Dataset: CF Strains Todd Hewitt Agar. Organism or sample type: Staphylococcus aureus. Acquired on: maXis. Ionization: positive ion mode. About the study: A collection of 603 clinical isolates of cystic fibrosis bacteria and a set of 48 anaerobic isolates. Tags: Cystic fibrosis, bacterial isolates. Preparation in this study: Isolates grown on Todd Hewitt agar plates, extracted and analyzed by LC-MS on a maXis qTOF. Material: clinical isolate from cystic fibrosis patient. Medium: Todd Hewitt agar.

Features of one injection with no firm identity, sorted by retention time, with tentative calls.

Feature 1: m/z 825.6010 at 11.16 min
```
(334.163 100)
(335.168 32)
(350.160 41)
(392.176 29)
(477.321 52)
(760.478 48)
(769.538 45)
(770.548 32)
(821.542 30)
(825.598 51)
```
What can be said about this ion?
Precursor loses C4H8 to 769.538.

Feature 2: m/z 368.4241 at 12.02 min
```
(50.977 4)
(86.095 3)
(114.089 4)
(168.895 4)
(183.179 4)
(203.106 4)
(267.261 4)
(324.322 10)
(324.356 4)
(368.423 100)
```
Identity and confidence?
Ion formula probably C25H54N+. This scan alone may not settle the call.

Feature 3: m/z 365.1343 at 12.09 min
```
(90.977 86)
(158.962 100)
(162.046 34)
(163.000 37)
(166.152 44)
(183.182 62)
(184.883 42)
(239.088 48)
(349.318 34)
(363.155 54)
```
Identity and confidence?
Ion formula probably C20H22NaO5+. This scan alone may not settle the call. Some main peaks are unassigned, so the spectrum may be mixed.

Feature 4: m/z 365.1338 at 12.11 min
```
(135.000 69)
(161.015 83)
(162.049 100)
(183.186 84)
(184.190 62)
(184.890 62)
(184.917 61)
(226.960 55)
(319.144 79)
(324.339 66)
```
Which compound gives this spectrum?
Ion formula probably C20H22NaO5+. This scan alone may not settle the call. Some main peaks are unassigned, so the spectrum may be mixed.
